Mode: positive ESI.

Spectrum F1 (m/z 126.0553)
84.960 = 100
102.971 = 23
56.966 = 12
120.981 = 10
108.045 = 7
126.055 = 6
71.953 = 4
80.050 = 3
The ion is C6H8NO2+. Much of the strong signal is not assigned to this ion. Observed at 40 s.

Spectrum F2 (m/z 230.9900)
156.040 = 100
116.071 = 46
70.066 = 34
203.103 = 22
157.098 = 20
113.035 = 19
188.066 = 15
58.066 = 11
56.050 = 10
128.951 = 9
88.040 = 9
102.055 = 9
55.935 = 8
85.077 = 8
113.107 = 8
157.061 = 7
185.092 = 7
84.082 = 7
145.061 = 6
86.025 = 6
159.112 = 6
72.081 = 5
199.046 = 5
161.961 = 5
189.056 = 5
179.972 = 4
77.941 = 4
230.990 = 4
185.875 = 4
No confident formula. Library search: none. Observed at 76 s.

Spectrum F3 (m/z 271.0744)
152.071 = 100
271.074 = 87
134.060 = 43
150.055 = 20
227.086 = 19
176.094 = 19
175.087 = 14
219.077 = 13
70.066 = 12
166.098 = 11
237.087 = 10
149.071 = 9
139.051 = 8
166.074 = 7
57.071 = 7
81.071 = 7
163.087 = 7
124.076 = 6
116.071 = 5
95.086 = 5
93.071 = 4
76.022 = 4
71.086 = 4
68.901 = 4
[M+H]+ of C11H14N2O4S; best candidate, uncertain: Cc1ncc(CO)c(C2NC(C(=O)O)CS2)c1O. Estimated probability 0.54. Observed at 83 s.
Structure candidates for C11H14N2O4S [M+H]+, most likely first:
  0.54 Cc1ncc(CO)c(C2NC(C(=O)O)CS2)c1O
  0.07 Cc1ncc(CO)c(C=NC(CS)C(=O)O)c1O (in silico)
  0.39 not listed
Peaks:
  271.074 C11H15N2O4S+ precursor
  227.086 C10H15N2O2S+
  219.077 C11H11N2O3+
  175.087 C10H11N2O+
  163.087 C9H11N2O+
  152.071 C8H10NO2+
  150.055 C8H8NO2+
  149.071 C8H9N2O+
  139.051 C6H7N2O2+
  134.060 C8H8NO+
  124.076 C7H10NO+
  116.071 C5H10NO2+
  95.086 C7H11+
  81.071 C6H9+
  70.066 C4H8N+
  57.071 C4H9+

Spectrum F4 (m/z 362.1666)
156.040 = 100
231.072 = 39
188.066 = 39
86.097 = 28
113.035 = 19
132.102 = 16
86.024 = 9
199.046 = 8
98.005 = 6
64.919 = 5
By mass alone: 113.035 C4H5N2O2+, 86.097 C5H12N+, 86.024 C3H4NO2+. No confident formula. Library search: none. Observed at 95 s.

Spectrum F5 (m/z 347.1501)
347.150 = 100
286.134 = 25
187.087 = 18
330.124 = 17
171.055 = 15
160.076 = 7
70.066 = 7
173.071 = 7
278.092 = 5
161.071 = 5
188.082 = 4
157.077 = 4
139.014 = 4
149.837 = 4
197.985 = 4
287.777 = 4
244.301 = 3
Ion C20H19N4O2+, likely [M+H]+ of C20H18N4O2; structure open. Estimated probability 0.88. Observed at 262 s.
Peaks:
  347.150 C20H19N4O2+ precursor
  330.124 C20H16N3O2+
  286.134 C19H16N3+
  187.087 C11H11N2O+
  173.071 C10H9N2O+
  171.055 C10H7N2O+
  161.071 C9H9N2O+
  160.076 C10H10NO+
  157.077 C10H9N2+
  70.066 C4H8N+

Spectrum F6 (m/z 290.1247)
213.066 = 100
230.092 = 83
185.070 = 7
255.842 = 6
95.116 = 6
Ion C13H16N5O3+, likely [M+H]+ of C13H15N5O3; structure open. Estimated probability 0.79. Observed at 266 s.

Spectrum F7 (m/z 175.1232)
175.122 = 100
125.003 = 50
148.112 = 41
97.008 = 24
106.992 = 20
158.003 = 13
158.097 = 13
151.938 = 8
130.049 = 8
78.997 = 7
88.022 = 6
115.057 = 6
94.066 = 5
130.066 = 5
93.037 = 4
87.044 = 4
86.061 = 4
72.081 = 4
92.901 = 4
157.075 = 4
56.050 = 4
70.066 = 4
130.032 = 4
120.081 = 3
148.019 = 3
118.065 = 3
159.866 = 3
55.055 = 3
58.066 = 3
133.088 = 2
Tentative composition C11H15N2+. Possibly formed in the source. Observed at 271 s.

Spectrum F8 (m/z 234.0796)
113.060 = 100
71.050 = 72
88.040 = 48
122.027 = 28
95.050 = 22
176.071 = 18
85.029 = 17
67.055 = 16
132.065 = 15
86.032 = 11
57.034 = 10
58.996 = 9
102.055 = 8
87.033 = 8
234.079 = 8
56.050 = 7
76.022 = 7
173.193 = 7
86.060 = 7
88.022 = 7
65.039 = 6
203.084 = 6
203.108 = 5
Tentative composition C9H16NO4S+. Likely class: Carboxylic acids and derivatives. Estimated probability 0.76. Observed at 271 s.
Peaks:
  234.079 C9H16NO4S+ precursor
  132.065 C5H10NO3+
  122.027 C3H8NO2S+
  113.060 C6H9O2+
  102.055 C4H8NO2+
  95.050 C6H7O+
  88.040 C3H6NO2+
  88.022 C3H6NS+
  86.060 C4H8NO+
  85.029 C4H5O2+
  76.022 C2H6NS+
  71.050 C4H7O+
  67.055 C5H7+
  65.039 C5H5+
  58.996 C2H3S+
  57.034 C3H5O+
  56.050 C3H6N+

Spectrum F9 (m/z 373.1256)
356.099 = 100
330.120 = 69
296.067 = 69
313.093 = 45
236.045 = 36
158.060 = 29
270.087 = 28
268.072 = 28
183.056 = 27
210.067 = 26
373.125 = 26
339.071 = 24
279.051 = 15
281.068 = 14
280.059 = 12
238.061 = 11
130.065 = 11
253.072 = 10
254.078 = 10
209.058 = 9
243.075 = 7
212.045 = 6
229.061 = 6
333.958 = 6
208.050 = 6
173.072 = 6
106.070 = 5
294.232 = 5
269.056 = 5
Tentative composition C16H17N6O5+. Estimated probability 0.67. Observed at 274 s.
Peaks:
  373.125 C16H17N6O5+ precursor
  356.099 C16H14N5O5+
  330.120 C15H16N5O4+
  313.093 C15H13N4O4+
  281.068 C14H9N4O3+
  280.059 C14H8N4O3+•
  270.087 C12H10N6O2+•
  269.056 C14H9N2O4+
  254.078 C10H12N3O5+
  253.072 C13H9N4O2+
  238.061 C13H8N3O2+
  229.061 C12H9N2O3+
  210.067 C12H8N3O+
  183.056 C11H7N2O+
  173.072 C10H9N2O+
  158.060 C10H8NO+
  130.065 C9H8N+

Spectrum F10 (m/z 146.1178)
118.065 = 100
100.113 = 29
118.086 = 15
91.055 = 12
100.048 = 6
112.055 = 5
The ion is C7H16NO2+. Much of the strong signal is not assigned to this ion. Observed at 274 s.

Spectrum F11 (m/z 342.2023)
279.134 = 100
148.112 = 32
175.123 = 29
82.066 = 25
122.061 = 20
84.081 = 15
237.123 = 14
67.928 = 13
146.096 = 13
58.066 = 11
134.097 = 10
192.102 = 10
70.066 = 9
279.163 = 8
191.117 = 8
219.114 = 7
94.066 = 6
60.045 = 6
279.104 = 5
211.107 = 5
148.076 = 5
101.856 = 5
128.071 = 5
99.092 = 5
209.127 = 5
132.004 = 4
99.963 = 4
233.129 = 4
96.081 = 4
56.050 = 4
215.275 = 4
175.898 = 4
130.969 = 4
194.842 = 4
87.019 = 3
Ion C16H28N3O5+, likely [M+NH4]+ of C16H24N2O5; structure open. Estimated probability 0.85. Observed at 301 s.
Structure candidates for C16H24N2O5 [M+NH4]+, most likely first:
  0.22 CCOCc1ccc(C=O)n1CCCCC(NC(C)=O)C(=O)O (in silico)
  0.78 not listed
Peaks:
  237.123 C12H17N2O3+
  233.129 C13H17N2O2+
  192.102 C11H14NO2+
  175.123 C11H15N2+
  148.112 C10H14N+
  148.076 C9H10NO+
  146.096 C10H12N+
  134.097 C9H12N+
  128.071 C6H10NO2+
  122.061 C7H8NO+
  99.092 C5H11N2+
  96.081 C6H10N+
  94.066 C6H8N+
  84.081 C5H10N+
  82.066 C5H8N+
  70.066 C4H8N+
  60.045 C2H6NO+
  58.066 C3H8N+
  56.050 C3H6N+

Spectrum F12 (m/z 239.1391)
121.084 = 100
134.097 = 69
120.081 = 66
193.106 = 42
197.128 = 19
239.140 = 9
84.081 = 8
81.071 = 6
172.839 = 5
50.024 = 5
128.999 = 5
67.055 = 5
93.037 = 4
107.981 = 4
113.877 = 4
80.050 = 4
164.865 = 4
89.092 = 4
Ion C12H19N2O3+, likely [M+H]+ of C12H18N2O3; structure open. Likely class: Carboxylic acids and derivatives. This scan alone may not settle the call. Estimated probability 0.92. Observed at 320 s.
Structure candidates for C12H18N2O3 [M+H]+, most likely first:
  0.18 CC(=O)NC(CCCCn1cccc1)C(=O)O (in silico)
  0.82 not listed
Peaks:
  239.140 C12H19N2O3+ precursor
  197.128 C10H17N2O2+
  134.097 C9H12N+
  120.081 C8H10N+
  84.081 C5H10N+
  81.071 C6H9+
  80.050 C5H6N+
  67.055 C5H7+

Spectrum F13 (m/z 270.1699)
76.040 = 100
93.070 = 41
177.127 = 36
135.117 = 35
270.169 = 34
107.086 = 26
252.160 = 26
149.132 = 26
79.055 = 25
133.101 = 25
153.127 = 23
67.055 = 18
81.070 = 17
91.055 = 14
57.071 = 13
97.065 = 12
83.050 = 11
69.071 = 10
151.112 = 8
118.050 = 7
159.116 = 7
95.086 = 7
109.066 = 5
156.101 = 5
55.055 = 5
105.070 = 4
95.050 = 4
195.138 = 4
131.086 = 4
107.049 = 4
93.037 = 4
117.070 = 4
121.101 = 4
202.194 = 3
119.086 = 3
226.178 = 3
Ion C14H24NO4+, likely [M+H]+ of C14H23NO4; structure open. Likely class: Carboxylic acids and derivatives. Estimated probability 0.71. Observed at 331 s.
Structure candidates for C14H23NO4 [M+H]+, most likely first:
  0.12 CCCCCC1C(=O)CCC1CC(=O)NCC(=O)O (in silico)
  0.88 not listed
Peaks:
  270.169 C14H24NO4+ precursor
  252.160 C14H22NO3+
  195.138 C12H19O2+
  177.127 C12H17O+
  153.127 C10H17O+
  151.112 C10H15O+
  149.132 C11H17+
  135.117 C10H15+
  133.101 C10H13+
  131.086 C10H11+
  118.050 C4H8NO3+
  117.070 C9H9+
  109.066 C7H9O+
  107.086 C8H11+
  107.049 C7H7O+
  105.070 C8H9+
  97.065 C6H9O+
  95.086 C7H11+
  95.050 C6H7O+
  93.070 C7H9+
  91.055 C7H7+
  83.050 C5H7O+
  81.070 C6H9+
  79.055 C6H7+
  76.040 C2H6NO2+
  69.071 C5H9+
  67.055 C5H7+
  57.071 C4H9+
  55.055 C4H7+

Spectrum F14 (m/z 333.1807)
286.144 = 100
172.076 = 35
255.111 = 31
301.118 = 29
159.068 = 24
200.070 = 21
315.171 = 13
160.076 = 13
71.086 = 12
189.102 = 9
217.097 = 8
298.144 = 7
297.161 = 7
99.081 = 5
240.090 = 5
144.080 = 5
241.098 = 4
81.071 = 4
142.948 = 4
Ion C18H25N2O4+, likely [M+H]+ of C18H24N2O4; structure open. Observed at 332 s.

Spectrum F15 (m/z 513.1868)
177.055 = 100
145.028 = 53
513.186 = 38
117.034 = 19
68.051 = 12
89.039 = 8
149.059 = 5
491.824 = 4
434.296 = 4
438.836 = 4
By mass alone: 89.039 C7H5+. Ranked ion formulas (unconfirmed): C26H29N2O9+, score 0.30. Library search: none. Observed at 340 s.

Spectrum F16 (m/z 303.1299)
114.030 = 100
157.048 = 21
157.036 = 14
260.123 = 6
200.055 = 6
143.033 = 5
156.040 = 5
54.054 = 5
Ranked ion formulas (unconfirmed): C11H19N4O6+, score 0.54. The first would be C11H18N4O6 as [M+H]+. Under C11H19N4O6+: fragments: 157.036 C4H5N4O3+, 156.040 C5H6N3O3+, 114.030 C3H4N3O2+. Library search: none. Observed at 340 s.

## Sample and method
Sample origin: Mus musculus
Mass spectrometer: Q Exactive
Preparation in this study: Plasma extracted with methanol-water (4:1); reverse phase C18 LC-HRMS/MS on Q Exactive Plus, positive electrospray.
Extract: methanol-water (4:1)
Method: C18 positive, Q Exactive Plus
Material: blood plasma
Treatment: prebiotic
Strain: C57Bl/6j
Health: healthy
Study: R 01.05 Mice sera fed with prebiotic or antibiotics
